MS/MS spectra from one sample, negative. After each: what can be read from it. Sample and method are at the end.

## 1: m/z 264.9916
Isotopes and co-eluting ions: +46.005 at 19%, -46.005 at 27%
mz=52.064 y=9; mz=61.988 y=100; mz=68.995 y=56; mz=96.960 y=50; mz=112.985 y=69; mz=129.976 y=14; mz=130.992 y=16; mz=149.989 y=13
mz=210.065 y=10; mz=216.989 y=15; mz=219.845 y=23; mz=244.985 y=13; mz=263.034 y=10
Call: Losses from the precursor: HF to 244.985, CH4S to 216.989. Eluted at 540 s. Energy setting: 35.

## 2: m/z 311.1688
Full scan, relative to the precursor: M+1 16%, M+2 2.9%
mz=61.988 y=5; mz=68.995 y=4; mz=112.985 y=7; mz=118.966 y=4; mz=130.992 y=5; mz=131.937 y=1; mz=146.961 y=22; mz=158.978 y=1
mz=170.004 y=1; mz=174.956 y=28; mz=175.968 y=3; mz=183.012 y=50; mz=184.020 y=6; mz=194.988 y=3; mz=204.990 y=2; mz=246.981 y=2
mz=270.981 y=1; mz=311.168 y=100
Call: Ion formula probably C17H27O3S-. The call may need more than this one scan. Eluted at 540 s. Energy setting: 35.

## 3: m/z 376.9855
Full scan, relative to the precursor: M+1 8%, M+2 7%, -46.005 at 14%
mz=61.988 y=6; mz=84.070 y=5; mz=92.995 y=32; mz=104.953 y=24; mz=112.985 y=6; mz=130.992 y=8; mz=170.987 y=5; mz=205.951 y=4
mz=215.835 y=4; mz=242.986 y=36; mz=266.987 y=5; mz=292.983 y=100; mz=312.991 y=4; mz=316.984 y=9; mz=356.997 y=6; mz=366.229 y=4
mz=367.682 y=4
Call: Likely inorganic or metal-containing ion. Eluted at 540 s. Energy setting: 35.

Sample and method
Organism: Vibrio cholerae
MS platform: Thermo Fusion Orbitrap
Study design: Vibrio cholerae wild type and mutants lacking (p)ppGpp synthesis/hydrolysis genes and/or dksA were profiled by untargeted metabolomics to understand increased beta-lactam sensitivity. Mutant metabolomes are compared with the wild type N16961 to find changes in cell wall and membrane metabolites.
Strain: N16961 background
Method: rp neg
Material: bacterial cells
Sample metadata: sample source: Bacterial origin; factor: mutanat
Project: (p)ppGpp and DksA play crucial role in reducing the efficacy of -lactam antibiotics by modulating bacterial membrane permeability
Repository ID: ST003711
